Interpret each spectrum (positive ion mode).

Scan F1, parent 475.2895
123.0079	35
127.1135	5
133.0888	7
135.1160	4	C10H15+
141.0177	60	C6H5O4+
159.0280	52	C6H7O5+
163.1475	6	C12H19+
169.0132	77	C7H5O5+
187.0243	95	C7H7O6+
188.0322	4
197.0077	11	C8H5O6+
215.0184	84	C8H7O7+
215.0640	7
215.0826	5
216.0228	11
225.0794	11
243.0863	38	C11H15O6+
271.0818	100
272.0825	20
299.1481	38	C15H23O6+ loss of C9H20O3
300.1557	7
327.1506	8
401.2162	15	C20H33O8+ loss of C4H10O
473.3340	10
Result: Likely formula C24H42O9 ([M+H]+, ion C24H43O9+). Class: Carboxylic acids and derivatives. Eluted at 6.8 min.

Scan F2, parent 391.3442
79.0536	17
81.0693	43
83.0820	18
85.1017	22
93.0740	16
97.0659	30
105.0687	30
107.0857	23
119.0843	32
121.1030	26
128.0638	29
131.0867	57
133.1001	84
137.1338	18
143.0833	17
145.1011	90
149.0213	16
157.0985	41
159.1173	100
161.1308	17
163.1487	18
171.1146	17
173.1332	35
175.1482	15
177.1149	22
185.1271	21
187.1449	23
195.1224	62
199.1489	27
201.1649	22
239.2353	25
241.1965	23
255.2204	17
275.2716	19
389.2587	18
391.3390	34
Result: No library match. Formula: undetermined. Fragments with one fitting formula: 173.1332 C13H17+, 163.1487 C12H19+, 159.1173 C12H15+, 145.1011 C11H13+, 133.1001 C10H13+, 107.0857 C8H11+, 85.1017 C6H13+, 81.0693 C6H9+, 79.0536 C6H7+. Eluted at 7.0 min.

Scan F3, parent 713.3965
89.0593	13	C4H9O2+
99.1205	10
101.0181	8
117.0883	8
133.0948	10
223.0962	14	C12H15O4+
236.1015	8
241.1892	7
257.0011	7
267.1557	7	C13H24NaO4+
291.2113	7	C22H27+
307.1841	7
325.1829	9
337.1029	15
369.2923	31
395.3539	9
401.1933	8
403.4074	7
455.3586	15
473.2835	7
483.2821	9
503.3000	8
529.4296	8
531.3249	8
615.3610	15	C30H57NaO9P+ loss of C5H6O2
615.4247	100	C35H60NaO7+ loss of H3PO4
616.3514	10
616.4324	63	C35H61NaO7+•
616.5798	8
655.5354	8
677.4326	10
710.4055	10
710.4977	9
711.4105	16
711.4689	13
713.3928	9	C35H63NaO11P+ precursor
Result: Best ion formula, uncertain: C35H63NaO11P+. A better scan would help confirm this. Eluted at 7.0 min.

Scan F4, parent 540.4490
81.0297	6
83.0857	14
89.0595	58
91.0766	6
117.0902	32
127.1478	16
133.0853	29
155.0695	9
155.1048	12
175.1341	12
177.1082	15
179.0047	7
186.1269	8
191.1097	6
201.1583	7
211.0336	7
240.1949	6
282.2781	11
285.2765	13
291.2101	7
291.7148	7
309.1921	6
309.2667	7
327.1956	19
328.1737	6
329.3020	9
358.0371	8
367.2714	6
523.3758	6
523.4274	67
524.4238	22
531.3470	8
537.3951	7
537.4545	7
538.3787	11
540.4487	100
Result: Best ion formula, uncertain: C28H62NO8+. A better scan would help confirm this. Eluted at 7.0 min.

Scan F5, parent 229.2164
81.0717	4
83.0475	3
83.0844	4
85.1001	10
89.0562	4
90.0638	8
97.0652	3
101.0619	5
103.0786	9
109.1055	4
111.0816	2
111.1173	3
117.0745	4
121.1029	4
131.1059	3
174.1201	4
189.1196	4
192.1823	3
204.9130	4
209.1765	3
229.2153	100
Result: Likely formula C14H28O2 ([M+H]+, ion C14H29O2+). Eluted at 6.9 min.

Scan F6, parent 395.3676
81.0708	8
85.1010	3	C6H13+
95.0843	3
97.1015	2	C7H13+
99.1181	2
105.0689	3	C8H9+
107.0859	3	C8H11+
111.1171	2	C8H15+
117.0676	2
119.0859	2	C9H11+
121.0996	2
125.1337	3
131.0849	3	C10H11+
133.1008	8	C10H13+
135.1172	4	C10H15+
145.1009	13	C11H13+
146.1026	2
147.1167	9	C11H15+
149.1335	2
157.1002	2	C12H13+
159.1175	17	C12H15+
160.1211	2
161.1310	3
163.1471	2	C12H19+
173.1304	5
177.1664	2
185.1314	2	C14H17+
199.1472	5	C15H19+ loss of C14H28
201.1644	2	C15H21+ loss of C14H26
241.1946	4	C18H25+ loss of C11H22
255.2105	4	C19H27+ loss of C10H20
275.2743	4	C20H35+ loss of C9H12
289.2878	2	C21H37+ loss of C8H10
329.3216	2	C24H41+ loss of C5H6
377.3271	4
395.3675	100	C29H47+ precursor
Result: Best ion formula, uncertain: C29H47+. Class: Steroids and steroid derivatives. Eluted at 7.0 min.
Chance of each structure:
Ikshusterol, CCC(CCC(C)C1CCC2C3C(O)C=C4CC(O)CCC4(C)C3CCC12C)C(C)C as [M+H-2H2O]+: 19%
Stigmast-4-ene-3,6-diol, CCC(CCC(C)C1CCC2C3CC(O)C4=CC(O)CCC4(C)C3CCC12C)C(C)C as [M+H-2H2O]+: 4%
CCC(CCC(C)C1CCC2C3C=CC4=CC=CCC4(C)C3CCC12C)C(C)C as [M+H]+: 4%
none of these: 73%

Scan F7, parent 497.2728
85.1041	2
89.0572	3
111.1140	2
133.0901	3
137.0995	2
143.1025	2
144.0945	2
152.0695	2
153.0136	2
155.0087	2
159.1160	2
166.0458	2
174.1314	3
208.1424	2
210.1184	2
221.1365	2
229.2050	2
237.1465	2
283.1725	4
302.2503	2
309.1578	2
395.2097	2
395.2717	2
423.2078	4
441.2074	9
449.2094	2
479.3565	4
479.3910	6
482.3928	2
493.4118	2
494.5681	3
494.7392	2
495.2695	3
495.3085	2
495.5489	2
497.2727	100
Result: Composition C24H42NaO9+; not identified further. Another ion of the same compound would help confirm this. Eluted at 6.8 min.

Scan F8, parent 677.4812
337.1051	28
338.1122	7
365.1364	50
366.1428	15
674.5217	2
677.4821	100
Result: Best ion formula, uncertain: C34H70NaO11+. Another ion of the same compound would help confirm this. Eluted at 6.9 min.

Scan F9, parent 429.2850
89.0644	4
125.0596	7	C7H9O2+
125.0967	19	C8H13O+
125.1334	6
126.0984	5
133.0611	6
151.0759	28	C9H11O2+
157.0973	5
179.0707	31	C10H11O3+
180.0820	8
197.0829	21
225.0762	100	C11H13O5+
226.0804	9
237.1892	4
243.0845	13	C11H15O6+ loss of C12H26O
253.1378	10
281.1381	14
299.1445	23
355.2098	16	C19H31O6+ loss of C4H10O
356.2160	6
411.3556	5
427.3035	19
427.3592	7
Result: Likely formula C23H40O7 ([M+H]+, ion C23H41O7+). A better scan would help confirm this. Eluted at 7.0 min.

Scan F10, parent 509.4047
83.0882	4
85.1018	31	C6H13+
89.0595	100
90.0625	9
99.1152	7
111.1148	9
113.1314	6	C8H17+
117.0902	6	C6H13O2+
133.0860	96
134.0925	11
177.1130	56
178.1159	7
183.2102	24	C13H27+
221.1390	17
227.2378	6	C15H31O+
265.1697	4
271.2621	20	C17H35O2+
272.2720	4
283.1754	11	C12H27O7+
315.2870	13
316.2876	9
327.2032	82
328.2027	15
465.3731	4
509.4044	87	C27H57O8+ precursor
Result: Likely formula C27H56O8 ([M+H]+, ion C27H57O8+). Eluted at 6.8 min.
Chance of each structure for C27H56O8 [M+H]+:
CCCCCCCCCCCCCOCCOCCOCCOCCOCCOCCOCCO: 27%
CC(C)CCCCCCCCCCOCCOCCOCCOCCOCCOCCOCCO: 11%
none of these: 62%

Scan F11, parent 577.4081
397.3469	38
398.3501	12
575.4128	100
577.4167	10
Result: Best ion formula, uncertain: C34H57O7+. A better scan would help confirm this. Much of the strong signal is not assigned to this ion. Eluted at 6.9 min.

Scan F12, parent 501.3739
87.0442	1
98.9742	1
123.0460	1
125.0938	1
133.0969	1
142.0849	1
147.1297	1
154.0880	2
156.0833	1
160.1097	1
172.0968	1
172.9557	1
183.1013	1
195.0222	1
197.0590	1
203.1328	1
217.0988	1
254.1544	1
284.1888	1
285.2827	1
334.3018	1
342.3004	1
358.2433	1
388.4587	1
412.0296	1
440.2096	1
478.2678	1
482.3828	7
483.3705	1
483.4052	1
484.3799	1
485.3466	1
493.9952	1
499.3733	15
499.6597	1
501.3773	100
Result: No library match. Formula: undetermined. Fragments with one fitting formula: 133.0969 C5H13N2O2+, 87.0442 C4H7O2+. Eluted at 7.0 min.

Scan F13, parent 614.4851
85.1016	3	C6H13+
89.0597	16	C4H9O2+
99.1165	2	C7H15+
111.1169	2	C8H15+
113.1321	1	C8H17+
117.0926	2
127.1473	3	C9H19+
131.0712	1
133.0863	21	C6H13O3+
177.1112	10	C8H17O4+
178.1178	1
183.2141	2
221.1379	2	C10H21O5+
239.1560	1
265.1662	1
271.2633	3	C17H35O2+
315.2882	2	C19H39O3+
325.1995	4	C18H29O5+
326.2028	1
327.2046	1
371.2265	1	C16H35O9+
415.2523	5	C18H39O10+ loss of C13H29N
416.2549	1
553.4323	1	C29H61O9+ loss of C2H7NO
554.4391	1
597.4566	26	C31H65O10+ loss of NH3
598.4589	8
599.4576	2
614.4859	100	C31H68NO10+ precursor
Result: Tentatively CCCCCCCCCCCCCOCCOCCOCCOCCOCCOCCOCCOCCOCCO or a related isomer (C31H64O10, [M+NH4]+). Class: Organooxygen compounds. Eluted at 6.7 min.
Chance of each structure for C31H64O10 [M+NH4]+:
CCCCCCCCCCCCCOCCOCCOCCOCCOCCOCCOCCOCCOCCO: 37%
CC(C)CCCCCCCCCCOCCOCCOCCOCCOCCOCCOCCOCCOCCO: 6%
CCCCCCCCCCC(C)COCCOCCOCCOCCOCCOCCOCCOCCOCCO: 4%
none of these: 53%

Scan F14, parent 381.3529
81.0701	7	C6H9+
85.1003	6	C6H13+
89.0564	3
93.0675	5
95.0864	10
97.0972	3
105.0694	2	C8H9+
107.0870	2
117.0736	3
121.1014	3	C9H13+
123.1175	6	C9H15+
129.9523	3
131.0862	8	C10H11+
133.1009	12	C10H13+
134.0882	3
145.1006	24	C11H13+
146.1047	3
147.1168	7	C11H15+
148.1182	3
149.1317	4	C11H17+
159.1163	14	C12H15+
161.1358	5
174.1350	3
175.1518	3
185.1345	7
199.1488	3	C15H19+ loss of C13H26
213.1624	5	C16H21+ loss of C12H24
225.2414	3
241.1933	4
247.2353	3
255.2153	6
261.2528	4
275.2703	5
325.2979	3
379.3299	3
381.3509	100	C28H45+ precursor
Result: Best ion formula, uncertain: C28H45+. A better scan would help confirm this. Eluted at 6.8 min.

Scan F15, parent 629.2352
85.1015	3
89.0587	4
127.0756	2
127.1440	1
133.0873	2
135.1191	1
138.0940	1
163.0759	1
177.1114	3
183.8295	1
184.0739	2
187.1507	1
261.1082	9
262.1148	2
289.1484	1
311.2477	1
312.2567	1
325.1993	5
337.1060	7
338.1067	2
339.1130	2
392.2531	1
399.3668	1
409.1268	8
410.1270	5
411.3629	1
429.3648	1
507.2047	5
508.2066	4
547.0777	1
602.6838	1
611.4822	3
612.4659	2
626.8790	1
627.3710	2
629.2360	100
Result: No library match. Formula: undetermined. Fragments with one fitting formula: 127.0756 C7H11O2+, 89.0587 C4H9O2+, 85.1015 C6H13+. Eluted at 6.8 min.

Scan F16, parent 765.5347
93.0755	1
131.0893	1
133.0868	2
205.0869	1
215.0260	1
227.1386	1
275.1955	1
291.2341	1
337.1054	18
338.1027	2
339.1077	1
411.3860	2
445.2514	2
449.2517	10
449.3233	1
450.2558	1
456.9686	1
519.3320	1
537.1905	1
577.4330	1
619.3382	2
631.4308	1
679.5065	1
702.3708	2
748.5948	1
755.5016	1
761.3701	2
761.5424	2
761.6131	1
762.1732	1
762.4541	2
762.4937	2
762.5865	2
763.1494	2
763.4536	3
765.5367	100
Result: Best ion formula, uncertain: C38H78NaO13+. Another ion of the same compound would help confirm this. Eluted at 6.9 min.

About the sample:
Organism or sample type: Homo sapiens
Instrument: maXis
Study design: Stool samples from people who do or do not consume fermented foods were analysed by untargeted LC-MS/MS to find metabolites linked to fermented food consumption. Samples come from a 4-week longitudinal cohort.
Material: feces
Study: Danone fermentation study
